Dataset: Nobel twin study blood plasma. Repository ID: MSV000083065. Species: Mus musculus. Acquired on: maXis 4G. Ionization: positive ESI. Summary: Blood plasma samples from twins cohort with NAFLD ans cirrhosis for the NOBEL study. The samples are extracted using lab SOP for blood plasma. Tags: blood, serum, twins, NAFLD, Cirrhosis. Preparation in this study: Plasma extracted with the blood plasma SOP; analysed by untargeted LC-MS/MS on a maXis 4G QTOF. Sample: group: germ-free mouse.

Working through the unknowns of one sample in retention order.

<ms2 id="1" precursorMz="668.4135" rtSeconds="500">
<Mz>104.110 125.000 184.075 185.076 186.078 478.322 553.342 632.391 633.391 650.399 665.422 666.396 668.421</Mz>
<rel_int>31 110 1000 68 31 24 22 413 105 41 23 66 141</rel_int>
<assignment>"" "C2H6O4P+" "C5H15NO4P+" "" "" "" "" "" "" "" "" "" "C32H63NO11P+ precursor"</assignment>
</ms2>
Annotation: Ion formula probably C32H63NO11P+. Another ion of the same compound would help confirm this. Estimated probability 0.64.

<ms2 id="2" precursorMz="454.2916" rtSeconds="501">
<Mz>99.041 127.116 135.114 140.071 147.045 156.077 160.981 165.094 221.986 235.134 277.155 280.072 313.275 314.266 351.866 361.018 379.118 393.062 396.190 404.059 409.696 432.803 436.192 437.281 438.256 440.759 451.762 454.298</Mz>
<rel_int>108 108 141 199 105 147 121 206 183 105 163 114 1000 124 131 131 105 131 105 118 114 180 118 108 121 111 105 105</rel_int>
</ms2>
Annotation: Ion formula probably C21H45NO7P+.

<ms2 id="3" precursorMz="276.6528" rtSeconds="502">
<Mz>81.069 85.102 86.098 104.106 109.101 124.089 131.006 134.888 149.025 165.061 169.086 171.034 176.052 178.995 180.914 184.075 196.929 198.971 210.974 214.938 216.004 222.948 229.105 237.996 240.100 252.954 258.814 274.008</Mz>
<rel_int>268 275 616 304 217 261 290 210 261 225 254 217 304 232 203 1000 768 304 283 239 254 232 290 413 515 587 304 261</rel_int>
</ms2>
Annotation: No formula scored well. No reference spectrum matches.

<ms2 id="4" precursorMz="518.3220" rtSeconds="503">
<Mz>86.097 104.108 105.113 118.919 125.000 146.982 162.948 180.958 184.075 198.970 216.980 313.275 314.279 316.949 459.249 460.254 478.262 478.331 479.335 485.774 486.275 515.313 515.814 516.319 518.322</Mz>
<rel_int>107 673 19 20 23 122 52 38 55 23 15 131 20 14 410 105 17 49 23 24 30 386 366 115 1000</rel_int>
<assignment>"C5H12N+" "C5H14NO+" "" "" "" "C2H5NaO4P+" "" "" "" "" "" "C19H37O3+" "" "" "C21H41NaO7P+ (C3H9N lost)" "" "" "" "" "" "" "" "" "" ""</assignment>
</ms2>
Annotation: Likely the lipid LPC 16:0 (C24H50NO7P, [M+Na]+). Estimated probability 0.89.

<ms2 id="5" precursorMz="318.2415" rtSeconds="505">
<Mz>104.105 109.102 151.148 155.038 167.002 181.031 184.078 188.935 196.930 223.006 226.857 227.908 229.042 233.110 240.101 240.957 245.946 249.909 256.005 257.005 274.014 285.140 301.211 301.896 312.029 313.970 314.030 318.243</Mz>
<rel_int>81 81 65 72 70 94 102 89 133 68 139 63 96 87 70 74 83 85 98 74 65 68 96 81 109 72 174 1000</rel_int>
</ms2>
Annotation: Ion formula probably C18H33NNaO2+. Another ion of the same compound would help confirm this.

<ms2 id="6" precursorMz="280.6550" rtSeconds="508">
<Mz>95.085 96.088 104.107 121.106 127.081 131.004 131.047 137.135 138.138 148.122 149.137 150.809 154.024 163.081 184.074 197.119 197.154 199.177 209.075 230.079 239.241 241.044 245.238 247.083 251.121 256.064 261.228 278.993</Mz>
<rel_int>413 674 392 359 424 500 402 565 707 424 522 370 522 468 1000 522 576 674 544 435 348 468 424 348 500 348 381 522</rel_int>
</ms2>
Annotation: Reads as inorganic or metal-containing ion. This scan alone may not settle the call. Estimated probability 0.75.

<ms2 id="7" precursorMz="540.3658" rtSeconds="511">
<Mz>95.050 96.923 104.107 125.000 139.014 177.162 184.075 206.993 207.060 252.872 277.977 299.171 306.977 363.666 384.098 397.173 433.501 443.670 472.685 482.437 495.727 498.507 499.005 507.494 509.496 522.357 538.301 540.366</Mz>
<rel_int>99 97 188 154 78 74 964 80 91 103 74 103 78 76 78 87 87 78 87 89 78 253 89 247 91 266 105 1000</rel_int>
<assignment>"C6H7O+" "" "C5H14NO+" "C2H6O4P+" "" "" "C5H15NO4P+" "" "" "" "" "" "" "" "" "" "" "" "" "" "" "" "" "" "" "C26H53NO7P+ (H2O lost)" "" "C26H55NO8P+ precursor"</assignment>
</ms2>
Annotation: Ion formula probably C26H55NO8P+. Class: Glycerophospholipids. Estimated probability 0.83.

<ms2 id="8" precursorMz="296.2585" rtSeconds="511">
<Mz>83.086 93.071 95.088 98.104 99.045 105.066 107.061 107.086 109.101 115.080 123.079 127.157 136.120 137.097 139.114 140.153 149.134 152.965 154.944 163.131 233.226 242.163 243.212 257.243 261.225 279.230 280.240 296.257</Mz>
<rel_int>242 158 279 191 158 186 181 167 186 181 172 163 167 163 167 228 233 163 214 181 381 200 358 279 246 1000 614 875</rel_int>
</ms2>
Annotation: No formula scored well. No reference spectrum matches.

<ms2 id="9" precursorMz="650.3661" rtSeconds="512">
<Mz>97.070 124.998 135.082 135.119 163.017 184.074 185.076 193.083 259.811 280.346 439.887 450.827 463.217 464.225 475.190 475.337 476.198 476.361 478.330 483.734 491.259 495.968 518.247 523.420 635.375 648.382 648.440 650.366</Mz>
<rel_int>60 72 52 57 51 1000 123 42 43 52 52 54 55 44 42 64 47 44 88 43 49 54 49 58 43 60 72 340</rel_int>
<assignment>"" "" "" "" "C5H8O4P+" "C5H15NO4P+" "" "" "" "" "" "" "" "" "" "C29H48O3P+ (C2H9NO8 lost)" "" "C25H50NO7+ (C6H7O4P lost)" "C24H49NO6P+ (C7H8O5 lost)" "" "" "" "" "" "" "" "" "C31H57NO11P+ precursor"</assignment>
</ms2>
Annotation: Ion formula probably C31H57NO11P+. Class: Glycerophospholipids. Estimated probability 0.64.

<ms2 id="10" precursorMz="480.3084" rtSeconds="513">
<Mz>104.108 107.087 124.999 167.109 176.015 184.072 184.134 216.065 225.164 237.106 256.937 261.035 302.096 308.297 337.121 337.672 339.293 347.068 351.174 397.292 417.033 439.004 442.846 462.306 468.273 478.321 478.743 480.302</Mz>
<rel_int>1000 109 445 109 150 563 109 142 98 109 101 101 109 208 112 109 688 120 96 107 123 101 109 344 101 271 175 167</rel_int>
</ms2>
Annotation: The ion is C23H47NO7P+.

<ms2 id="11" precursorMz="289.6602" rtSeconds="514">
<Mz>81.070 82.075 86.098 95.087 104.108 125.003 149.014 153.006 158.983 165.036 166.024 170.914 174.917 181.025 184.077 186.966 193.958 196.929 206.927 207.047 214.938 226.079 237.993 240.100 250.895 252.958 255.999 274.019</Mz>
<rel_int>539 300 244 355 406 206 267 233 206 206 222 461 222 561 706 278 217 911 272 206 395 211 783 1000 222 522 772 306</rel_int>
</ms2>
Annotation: No formula scored well. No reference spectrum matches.

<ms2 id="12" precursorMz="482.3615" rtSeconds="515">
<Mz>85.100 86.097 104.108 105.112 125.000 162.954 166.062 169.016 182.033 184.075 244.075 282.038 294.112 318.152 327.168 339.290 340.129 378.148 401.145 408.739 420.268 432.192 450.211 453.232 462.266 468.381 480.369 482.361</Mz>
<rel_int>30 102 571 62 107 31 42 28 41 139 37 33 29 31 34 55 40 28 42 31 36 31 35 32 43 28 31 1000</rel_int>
<assignment>"" "C5H12N+" "C5H14NO+" "" "C2H6O4P+" "" "" "" "" "C5H15NO4P+" "" "" "" "" "" "C21H39O3+ (C3H14NO3P lost)" "" "" "" "" "" "" "" "" "" "" "" "C24H53NO6P+ precursor"</assignment>
</ms2>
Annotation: Likely the lipid LPC O-16:0 (C24H52NO6P, [M+H]+). This scan alone may not settle the call. Estimated probability 0.85.

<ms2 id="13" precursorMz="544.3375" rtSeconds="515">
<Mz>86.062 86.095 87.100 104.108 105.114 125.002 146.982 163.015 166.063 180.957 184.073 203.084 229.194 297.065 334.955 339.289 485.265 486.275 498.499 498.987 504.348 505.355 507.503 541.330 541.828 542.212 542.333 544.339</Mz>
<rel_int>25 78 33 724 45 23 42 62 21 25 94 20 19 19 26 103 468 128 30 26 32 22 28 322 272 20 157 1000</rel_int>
<assignment>"" "" "" "C5H14NO+" "" "" "C2H5NaO4P+" "C3H9NaO4P+" "" "" "" "" "" "" "" "C19H40NaO3+" "C23H43NaO7P+ (C3H9N lost)" "" "" "" "" "" "" "" "" "" "" "C26H52NNaO7P+ precursor"</assignment>
</ms2>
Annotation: C26H52NNaO7P+; most likely C26H52NO7P as [M+Na]+. No structure assigned. Estimated probability 0.93.

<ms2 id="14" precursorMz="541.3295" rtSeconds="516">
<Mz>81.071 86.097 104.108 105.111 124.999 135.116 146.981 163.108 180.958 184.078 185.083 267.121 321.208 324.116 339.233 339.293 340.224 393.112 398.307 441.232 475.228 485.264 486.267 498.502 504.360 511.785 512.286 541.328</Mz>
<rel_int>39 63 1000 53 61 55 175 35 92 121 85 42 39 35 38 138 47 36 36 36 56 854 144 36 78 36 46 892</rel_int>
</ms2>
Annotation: Ion formula probably C27H51NaO7P+. Another ion of the same compound would help confirm this.

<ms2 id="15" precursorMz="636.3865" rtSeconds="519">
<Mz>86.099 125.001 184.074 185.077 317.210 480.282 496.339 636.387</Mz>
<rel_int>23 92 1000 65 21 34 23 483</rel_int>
<assignment>"" "C2H6O4P+" "C5H15NO4P+" "" "" "" "" "C31H59NO10P+ precursor"</assignment>
</ms2>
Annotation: Ion formula probably C31H59NO10P+.
